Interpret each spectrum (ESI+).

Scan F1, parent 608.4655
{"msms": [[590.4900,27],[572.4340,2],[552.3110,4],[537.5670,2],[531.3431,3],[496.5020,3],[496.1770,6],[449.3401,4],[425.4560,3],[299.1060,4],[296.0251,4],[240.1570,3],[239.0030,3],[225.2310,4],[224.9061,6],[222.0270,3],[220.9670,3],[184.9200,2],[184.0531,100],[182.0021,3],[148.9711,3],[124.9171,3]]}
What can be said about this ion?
Tentative composition C32H67NO7P+. Retention 1328 s.

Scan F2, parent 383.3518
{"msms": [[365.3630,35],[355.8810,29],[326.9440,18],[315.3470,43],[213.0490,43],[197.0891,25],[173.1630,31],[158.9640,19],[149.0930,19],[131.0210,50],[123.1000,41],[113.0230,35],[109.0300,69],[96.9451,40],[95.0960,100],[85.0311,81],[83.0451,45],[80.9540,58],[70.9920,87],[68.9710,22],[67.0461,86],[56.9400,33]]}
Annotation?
Ion formula C24H47O3+; adduct and structure open. A better scan would help confirm this. Retention 1329 s.

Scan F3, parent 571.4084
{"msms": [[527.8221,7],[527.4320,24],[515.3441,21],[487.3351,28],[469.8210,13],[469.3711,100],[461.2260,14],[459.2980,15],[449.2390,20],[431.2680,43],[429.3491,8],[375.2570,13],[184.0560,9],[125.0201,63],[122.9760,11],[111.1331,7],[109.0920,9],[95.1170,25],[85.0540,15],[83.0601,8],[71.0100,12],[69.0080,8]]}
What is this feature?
Neutral losses: C4H8 to 515.3441. Retention 1329 s.

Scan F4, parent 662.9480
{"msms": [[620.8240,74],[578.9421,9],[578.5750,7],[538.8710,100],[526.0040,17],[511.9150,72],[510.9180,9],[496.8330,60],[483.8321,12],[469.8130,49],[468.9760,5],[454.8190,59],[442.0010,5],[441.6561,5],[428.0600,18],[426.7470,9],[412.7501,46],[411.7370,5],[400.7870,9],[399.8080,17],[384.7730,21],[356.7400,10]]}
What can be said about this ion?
Likely inorganic or metal-containing ion. Confidence 0.65. Retention 1329 s.

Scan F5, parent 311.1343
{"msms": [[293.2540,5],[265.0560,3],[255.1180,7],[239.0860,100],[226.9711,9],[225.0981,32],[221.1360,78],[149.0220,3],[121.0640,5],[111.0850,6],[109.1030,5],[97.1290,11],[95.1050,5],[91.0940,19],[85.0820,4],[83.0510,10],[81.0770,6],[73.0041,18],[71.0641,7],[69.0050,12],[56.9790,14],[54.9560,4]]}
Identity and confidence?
Likely siloxane background ion. A better scan would help confirm this. Confidence 0.93. Retention 1329 s.

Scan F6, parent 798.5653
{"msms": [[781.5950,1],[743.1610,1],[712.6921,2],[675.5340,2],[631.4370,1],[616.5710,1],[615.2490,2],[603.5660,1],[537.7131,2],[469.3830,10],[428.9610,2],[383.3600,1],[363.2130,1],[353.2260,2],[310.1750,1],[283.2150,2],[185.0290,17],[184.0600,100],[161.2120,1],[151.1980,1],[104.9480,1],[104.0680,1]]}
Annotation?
A weak lead: PC 36:4;O, C44H80NO9P, [M+H]+. Another ion of the same compound would help confirm this. Confidence 0.64. Retention 1330 s.
Assigned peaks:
- m/z 184.0600 C8H10NO4+

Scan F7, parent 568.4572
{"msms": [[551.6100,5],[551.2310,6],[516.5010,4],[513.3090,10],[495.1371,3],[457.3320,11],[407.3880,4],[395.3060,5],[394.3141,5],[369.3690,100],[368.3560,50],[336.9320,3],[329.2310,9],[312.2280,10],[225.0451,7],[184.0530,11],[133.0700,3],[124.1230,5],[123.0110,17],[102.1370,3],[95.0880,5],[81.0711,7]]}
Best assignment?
Tentative composition C33H62NO6+. Retention 1330 s.

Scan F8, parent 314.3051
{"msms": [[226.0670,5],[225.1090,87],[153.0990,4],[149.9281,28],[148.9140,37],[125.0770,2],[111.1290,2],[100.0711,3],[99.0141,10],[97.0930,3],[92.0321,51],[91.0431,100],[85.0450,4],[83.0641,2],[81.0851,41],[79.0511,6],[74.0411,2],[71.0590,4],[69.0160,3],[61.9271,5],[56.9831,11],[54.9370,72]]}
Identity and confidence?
Tentative composition C19H40NO2+. Much of the strong signal is not assigned to this ion. Retention 1330 s.

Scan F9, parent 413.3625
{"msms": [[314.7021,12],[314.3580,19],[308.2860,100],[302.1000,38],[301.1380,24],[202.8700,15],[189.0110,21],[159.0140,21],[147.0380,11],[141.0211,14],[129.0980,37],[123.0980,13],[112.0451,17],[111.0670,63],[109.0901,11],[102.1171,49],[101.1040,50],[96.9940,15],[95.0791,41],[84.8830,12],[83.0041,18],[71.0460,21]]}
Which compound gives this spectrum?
Ion formula C25H49O4+; adduct and structure open. A better scan would help confirm this. Much of the strong signal is not assigned to this ion. Retention 1330 s.

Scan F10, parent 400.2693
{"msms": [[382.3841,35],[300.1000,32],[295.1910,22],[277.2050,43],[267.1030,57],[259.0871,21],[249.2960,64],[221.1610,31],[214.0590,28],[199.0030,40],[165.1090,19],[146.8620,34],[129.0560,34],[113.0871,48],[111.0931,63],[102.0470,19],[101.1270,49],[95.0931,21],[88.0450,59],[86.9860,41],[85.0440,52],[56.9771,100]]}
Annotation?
Tentative composition C21H38NO6+. Much of the strong signal is not assigned to this ion. Retention 1330 s.

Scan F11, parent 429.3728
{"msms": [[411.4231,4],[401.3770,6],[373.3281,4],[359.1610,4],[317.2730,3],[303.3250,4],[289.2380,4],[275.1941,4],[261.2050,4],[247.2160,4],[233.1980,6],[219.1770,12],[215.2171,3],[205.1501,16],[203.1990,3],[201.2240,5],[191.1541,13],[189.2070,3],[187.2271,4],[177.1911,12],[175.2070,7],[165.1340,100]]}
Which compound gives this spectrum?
Tentative composition C29H49O2+. A better scan would help confirm this. Much of the strong signal is not assigned to this ion. Retention 1330 s.

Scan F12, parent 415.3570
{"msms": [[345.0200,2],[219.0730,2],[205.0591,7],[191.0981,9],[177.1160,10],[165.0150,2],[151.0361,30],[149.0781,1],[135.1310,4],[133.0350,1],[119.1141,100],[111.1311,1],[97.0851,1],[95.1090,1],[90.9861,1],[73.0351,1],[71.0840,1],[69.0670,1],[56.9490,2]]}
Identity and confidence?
Ion formula C28H47O2+; adduct and structure open. A better scan would help confirm this. Much of the strong signal is not assigned to this ion. Retention 1330 s.

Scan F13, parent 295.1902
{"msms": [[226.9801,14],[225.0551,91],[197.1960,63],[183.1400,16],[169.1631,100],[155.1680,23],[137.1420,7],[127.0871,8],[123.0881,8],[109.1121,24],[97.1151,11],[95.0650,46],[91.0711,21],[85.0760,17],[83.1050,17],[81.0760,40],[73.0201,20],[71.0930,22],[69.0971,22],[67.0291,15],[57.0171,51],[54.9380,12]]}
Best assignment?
Unassigned. Retention 1330 s.

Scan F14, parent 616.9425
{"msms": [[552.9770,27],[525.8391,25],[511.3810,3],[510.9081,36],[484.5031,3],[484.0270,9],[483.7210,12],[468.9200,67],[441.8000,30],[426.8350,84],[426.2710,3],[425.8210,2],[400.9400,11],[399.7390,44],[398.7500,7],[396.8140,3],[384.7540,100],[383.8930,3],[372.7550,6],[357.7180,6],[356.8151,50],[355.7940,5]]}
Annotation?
Likely inorganic or metal-containing ion. Confidence 0.65. Retention 1331 s.

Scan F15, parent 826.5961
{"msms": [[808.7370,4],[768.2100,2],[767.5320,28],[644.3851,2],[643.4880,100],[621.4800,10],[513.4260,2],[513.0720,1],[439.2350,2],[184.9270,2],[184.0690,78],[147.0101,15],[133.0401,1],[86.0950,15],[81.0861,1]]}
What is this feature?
Tentative composition C46H85NO9P+. A better scan would help confirm this. Retention 1331 s.

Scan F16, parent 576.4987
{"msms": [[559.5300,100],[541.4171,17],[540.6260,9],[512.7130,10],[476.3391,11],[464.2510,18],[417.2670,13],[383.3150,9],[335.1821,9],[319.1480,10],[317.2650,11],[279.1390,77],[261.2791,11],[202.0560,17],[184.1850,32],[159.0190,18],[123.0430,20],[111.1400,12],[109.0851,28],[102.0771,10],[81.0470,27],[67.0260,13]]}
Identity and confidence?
No annotation. Retention 1331 s.

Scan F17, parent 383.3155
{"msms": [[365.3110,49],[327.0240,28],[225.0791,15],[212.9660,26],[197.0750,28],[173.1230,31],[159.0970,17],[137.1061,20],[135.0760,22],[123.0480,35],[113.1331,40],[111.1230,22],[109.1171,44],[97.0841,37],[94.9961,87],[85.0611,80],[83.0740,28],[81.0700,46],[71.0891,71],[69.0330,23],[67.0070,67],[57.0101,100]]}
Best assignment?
Tentative composition C23H43O4+. Retention 1331 s.

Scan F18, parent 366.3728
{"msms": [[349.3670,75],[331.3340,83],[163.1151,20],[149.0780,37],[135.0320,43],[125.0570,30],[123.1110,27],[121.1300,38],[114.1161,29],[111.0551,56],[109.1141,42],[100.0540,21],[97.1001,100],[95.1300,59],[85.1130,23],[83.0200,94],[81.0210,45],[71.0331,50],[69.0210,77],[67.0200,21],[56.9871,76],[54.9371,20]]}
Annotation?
Tentative composition C24H48NO+. Much of the strong signal is not assigned to this ion. Retention 1331 s.

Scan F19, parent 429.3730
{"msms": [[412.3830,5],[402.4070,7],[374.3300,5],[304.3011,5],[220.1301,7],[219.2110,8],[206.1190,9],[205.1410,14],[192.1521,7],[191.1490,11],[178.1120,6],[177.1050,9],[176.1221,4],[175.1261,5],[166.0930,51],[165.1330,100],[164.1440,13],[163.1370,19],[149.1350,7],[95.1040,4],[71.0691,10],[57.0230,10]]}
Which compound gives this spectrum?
Tentative composition C29H49O2+. A better scan would help confirm this. Much of the strong signal is not assigned to this ion. Retention 1331 s.

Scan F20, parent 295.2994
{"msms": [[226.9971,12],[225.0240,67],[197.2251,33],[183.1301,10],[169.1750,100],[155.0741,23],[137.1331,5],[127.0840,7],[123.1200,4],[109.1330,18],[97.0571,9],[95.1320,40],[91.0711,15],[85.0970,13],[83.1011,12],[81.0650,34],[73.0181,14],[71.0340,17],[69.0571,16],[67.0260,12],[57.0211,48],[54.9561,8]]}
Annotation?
Tentative composition C20H39O+. A better scan would help confirm this. Much of the strong signal is not assigned to this ion. Retention 1332 s.

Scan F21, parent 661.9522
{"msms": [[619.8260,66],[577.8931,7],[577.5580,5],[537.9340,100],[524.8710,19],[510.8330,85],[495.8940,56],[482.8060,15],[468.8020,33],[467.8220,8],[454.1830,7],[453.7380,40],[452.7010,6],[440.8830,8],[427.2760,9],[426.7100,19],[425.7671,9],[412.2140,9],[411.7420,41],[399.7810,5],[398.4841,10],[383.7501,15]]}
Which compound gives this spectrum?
Likely inorganic or metal-containing ion. Confidence 0.65. Retention 1332 s.

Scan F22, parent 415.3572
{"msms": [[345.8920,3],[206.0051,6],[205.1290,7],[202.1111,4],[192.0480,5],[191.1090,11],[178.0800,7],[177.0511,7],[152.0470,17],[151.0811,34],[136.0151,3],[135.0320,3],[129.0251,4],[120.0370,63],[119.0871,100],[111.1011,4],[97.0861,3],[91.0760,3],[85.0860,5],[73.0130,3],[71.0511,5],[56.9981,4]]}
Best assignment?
Ion formula C28H47O2+; adduct and structure open. A better scan would help confirm this. Much of the strong signal is not assigned to this ion. Retention 1332 s.

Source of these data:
Sample origin: Homo sapiens
Mass spectrometer: Orbitrap Eclipse
Sample: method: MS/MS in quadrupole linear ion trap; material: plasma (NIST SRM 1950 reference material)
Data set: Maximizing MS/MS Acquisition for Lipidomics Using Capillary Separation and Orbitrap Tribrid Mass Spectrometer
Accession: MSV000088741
